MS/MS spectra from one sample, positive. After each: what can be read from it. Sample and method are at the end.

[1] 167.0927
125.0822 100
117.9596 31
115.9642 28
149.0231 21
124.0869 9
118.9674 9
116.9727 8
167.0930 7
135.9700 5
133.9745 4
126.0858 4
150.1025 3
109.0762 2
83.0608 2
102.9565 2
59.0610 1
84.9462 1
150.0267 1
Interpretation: Small ions: 125.0822 C5H9N4+, 124.0869 C6H10N3+. tR 497 s.

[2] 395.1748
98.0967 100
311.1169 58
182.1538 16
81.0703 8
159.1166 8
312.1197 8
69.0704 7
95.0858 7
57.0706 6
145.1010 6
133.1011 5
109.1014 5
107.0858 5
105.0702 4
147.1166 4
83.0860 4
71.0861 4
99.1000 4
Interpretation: Small ions: 159.1166 C12H15+, 145.1010 C11H13+, 98.0967 C6H12N+, 95.0858 C7H11+, 81.0703 C6H9+, 69.0704 C5H9+. tR 497 s.

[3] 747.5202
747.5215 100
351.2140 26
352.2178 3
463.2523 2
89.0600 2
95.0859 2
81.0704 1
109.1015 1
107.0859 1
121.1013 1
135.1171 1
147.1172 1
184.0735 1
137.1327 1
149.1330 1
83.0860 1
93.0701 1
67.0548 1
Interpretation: Small ions: 109.1015 C8H13+, 95.0859 C7H11+, 89.0600 C4H9O2+, 81.0704 C6H9+. tR 497 s.

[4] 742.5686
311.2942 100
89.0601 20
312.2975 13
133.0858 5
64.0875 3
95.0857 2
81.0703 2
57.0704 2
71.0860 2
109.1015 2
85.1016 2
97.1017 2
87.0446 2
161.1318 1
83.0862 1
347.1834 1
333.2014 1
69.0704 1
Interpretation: Small ions: 89.0601 C4H9O2+. Possible markers: 89.0601 (polyethylene glycol unit). tR 498 s.

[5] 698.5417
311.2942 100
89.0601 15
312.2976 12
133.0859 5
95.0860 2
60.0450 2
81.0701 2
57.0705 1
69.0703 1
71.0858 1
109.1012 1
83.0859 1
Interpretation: Small ions: 89.0601 C4H9O2+. Possible markers: 89.0601 (polyethylene glycol unit). tR 498 s.

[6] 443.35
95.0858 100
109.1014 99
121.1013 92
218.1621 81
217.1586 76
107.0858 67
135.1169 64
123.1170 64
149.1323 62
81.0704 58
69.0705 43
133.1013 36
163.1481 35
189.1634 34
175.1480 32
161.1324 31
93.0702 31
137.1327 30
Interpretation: Small ions: 163.1481 C12H19+, 161.1324 C12H17+, 149.1323 C11H17+, 137.1327 C10H17+, 123.1170 C9H15+, 109.1014 C8H13+, 107.0858 C8H11+, 95.0858 C7H11+, 93.0702 C7H9+, 81.0704 C6H9+, 69.0705 C5H9+. tR 498 s.

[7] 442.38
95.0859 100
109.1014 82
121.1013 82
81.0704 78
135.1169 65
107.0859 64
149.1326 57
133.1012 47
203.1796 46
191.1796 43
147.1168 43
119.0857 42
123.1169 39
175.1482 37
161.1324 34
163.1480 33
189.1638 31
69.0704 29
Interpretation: Small ions: 163.1480 C12H19+, 161.1324 C12H17+, 149.1326 C11H17+, 147.1168 C11H15+, 123.1169 C9H15+, 119.0857 C9H11+, 109.1014 C8H13+, 107.0859 C8H11+, 95.0859 C7H11+, 81.0704 C6H9+, 69.0704 C5H9+. tR 503 s.

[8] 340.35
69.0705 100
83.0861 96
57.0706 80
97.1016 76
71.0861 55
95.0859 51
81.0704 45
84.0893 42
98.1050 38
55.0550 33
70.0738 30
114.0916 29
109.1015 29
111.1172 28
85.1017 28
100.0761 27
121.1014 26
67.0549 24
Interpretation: Small ions: 114.0916 C6H12NO+, 111.1172 C8H15+, 109.1015 C8H13+, 100.0761 C5H10NO+, 97.1016 C7H13+, 95.0859 C7H11+, 85.1017 C6H13+, 83.0861 C6H11+, 81.0704 C6H9+, 71.0861 C5H11+. tR 504 s.

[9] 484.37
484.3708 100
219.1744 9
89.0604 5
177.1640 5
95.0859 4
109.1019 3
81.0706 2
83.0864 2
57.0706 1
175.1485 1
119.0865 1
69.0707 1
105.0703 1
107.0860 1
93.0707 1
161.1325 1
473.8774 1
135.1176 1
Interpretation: Small ions: 161.1325 C12H17+, 107.0860 C8H11+, 105.0703 C8H9+, 95.0859 C7H11+. tR 504 s.

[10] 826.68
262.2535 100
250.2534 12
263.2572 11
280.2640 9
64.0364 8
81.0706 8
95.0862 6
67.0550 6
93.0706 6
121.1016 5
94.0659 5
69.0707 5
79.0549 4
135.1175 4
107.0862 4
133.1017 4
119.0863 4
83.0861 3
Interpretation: Small ions: 95.0862 C7H11+. tR 505 s.

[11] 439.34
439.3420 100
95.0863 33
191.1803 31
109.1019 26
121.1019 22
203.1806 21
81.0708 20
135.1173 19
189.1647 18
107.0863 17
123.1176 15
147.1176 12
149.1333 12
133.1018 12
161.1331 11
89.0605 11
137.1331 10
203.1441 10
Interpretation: Small ions: 161.1331 C12H17+, 137.1331 C10H17+. tR 505 s.

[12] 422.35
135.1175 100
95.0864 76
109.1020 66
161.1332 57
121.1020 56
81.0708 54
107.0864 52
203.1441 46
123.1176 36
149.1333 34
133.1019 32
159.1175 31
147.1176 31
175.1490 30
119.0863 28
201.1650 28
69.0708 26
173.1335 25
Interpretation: Small ions: 159.1175 C12H15+. tR 506 s.

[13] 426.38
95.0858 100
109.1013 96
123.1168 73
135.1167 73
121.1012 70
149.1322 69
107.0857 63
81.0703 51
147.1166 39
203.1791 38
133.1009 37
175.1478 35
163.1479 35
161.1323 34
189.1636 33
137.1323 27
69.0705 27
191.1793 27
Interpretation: Small ions: 163.1479 C12H19+, 161.1323 C12H17+, 149.1322 C11H17+, 147.1166 C11H15+, 137.1323 C10H17+, 123.1168 C9H15+, 109.1013 C8H13+, 107.0857 C8H11+, 95.0858 C7H11+, 81.0703 C6H9+, 69.0705 C5H9+. tR 508 s.

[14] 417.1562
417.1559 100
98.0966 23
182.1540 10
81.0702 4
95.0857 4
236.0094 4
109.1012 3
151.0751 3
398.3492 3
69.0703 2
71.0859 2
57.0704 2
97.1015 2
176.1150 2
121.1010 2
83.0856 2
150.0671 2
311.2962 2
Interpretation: Small ions: 109.1012 C8H13+, 98.0966 C6H12N+, 97.1015 C7H13+, 95.0857 C7H11+, 83.0856 C6H11+, 81.0702 C6H9+, 71.0859 C5H11+, 69.0703 C5H9+, 57.0704 C4H9+. tR 508 s.

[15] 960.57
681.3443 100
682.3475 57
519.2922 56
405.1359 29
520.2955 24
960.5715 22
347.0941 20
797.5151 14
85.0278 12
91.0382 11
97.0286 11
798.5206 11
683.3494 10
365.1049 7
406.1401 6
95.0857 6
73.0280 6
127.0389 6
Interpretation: Small ions: 127.0389 C6H7O3+, 97.0286 C5H5O2+, 95.0857 C7H11+, 73.0280 C3H5O2+. tR 508 s.

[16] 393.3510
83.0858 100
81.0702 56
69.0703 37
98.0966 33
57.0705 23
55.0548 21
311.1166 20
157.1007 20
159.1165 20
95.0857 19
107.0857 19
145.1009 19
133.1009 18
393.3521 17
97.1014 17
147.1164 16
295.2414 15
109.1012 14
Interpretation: Small ions: 159.1165 C12H15+, 145.1009 C11H13+, 109.1012 C8H13+, 107.0857 C8H11+, 98.0966 C6H12N+, 97.1014 C7H13+, 95.0857 C7H11+, 83.0858 C6H11+, 81.0702 C6H9+, 69.0703 C5H9+, 57.0705 C4H9+. tR 509 s.

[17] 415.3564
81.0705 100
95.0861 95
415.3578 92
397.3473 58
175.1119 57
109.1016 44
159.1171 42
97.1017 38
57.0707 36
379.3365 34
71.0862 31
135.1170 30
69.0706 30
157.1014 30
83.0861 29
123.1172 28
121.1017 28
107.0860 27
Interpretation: Small ions: 159.1171 C12H15+, 157.1014 C12H13+, 123.1172 C9H15+, 109.1016 C8H13+, 107.0860 C8H11+, 97.1017 C7H13+, 95.0861 C7H11+, 83.0861 C6H11+. tR 509 s.

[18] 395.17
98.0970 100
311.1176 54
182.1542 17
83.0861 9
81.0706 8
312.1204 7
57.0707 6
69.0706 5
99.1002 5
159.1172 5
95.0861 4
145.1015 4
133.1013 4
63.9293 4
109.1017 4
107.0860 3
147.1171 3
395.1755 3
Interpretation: Small ions: 98.0970 C6H12N+, 83.0861 C6H11+. tR 509 s.

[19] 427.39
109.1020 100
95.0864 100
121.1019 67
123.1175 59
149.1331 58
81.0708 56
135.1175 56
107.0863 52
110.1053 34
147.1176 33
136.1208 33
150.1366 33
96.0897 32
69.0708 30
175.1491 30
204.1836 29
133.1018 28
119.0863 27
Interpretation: Small ions: 149.1331 C11H17+. tR 510 s.

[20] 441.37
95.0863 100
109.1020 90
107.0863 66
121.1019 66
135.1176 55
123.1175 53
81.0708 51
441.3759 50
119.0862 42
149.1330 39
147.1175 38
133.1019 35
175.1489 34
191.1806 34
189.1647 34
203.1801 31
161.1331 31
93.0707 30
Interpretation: Small ions: 161.1331 C12H17+, 149.1330 C11H17+, 119.0862 C9H11+. tR 510 s.

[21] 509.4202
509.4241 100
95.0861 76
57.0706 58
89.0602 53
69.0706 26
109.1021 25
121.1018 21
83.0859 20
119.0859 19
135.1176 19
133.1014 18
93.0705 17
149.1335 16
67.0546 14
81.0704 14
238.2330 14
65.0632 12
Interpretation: Small ions: 119.0859 C9H11+, 95.0861 C7H11+, 89.0602 C4H9O2+, 83.0859 C6H11+, 81.0704 C6H9+, 67.0546 C5H7+. Possible markers: 89.0602 (polyethylene glycol unit). tR 511 s.

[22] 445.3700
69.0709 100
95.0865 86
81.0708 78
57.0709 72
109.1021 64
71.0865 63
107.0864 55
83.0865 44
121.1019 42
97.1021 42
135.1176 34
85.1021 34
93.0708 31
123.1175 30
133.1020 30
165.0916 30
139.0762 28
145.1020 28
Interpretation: Small ions: 165.0916 C10H13O2+, 123.1175 C9H15+. tR 511 s.

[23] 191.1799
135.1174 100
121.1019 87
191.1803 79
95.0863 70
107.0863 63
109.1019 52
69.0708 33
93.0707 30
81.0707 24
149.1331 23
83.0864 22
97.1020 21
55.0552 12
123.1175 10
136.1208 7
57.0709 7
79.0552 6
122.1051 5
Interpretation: Small ions: 149.1331 C11H17+. tR 512 s.

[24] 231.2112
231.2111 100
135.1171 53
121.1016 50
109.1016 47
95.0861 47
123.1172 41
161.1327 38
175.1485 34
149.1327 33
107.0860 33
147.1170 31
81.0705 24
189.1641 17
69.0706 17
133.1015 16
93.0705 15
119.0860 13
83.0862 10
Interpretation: Small ions: 161.1327 C12H17+, 149.1327 C11H17+, 147.1170 C11H15+, 123.1172 C9H15+, 119.0860 C9H11+, 109.1016 C8H13+, 107.0860 C8H11+, 95.0861 C7H11+, 93.0705 C7H9+. tR 513 s.

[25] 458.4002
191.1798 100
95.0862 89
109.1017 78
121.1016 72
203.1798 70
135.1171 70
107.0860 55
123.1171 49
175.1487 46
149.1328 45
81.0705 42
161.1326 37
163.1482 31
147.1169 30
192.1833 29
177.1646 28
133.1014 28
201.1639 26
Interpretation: Small ions: 163.1482 C12H19+, 161.1326 C12H17+, 149.1328 C11H17+, 147.1169 C11H15+, 123.1171 C9H15+, 109.1017 C8H13+, 107.0860 C8H11+, 95.0862 C7H11+. tR 514 s.

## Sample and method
Source: Euphorbiaceae
Mass spectrometer: Q-Exactive Plus
Preparation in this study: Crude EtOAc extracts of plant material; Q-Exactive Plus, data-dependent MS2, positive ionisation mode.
This injection: extract: ethyl acetate; material: plant crude extract; setting: New Caledonia; method: Q-Exactive Plus, ddMS2, positive mode
Project: New Caledonian Euphorbiaceae part1
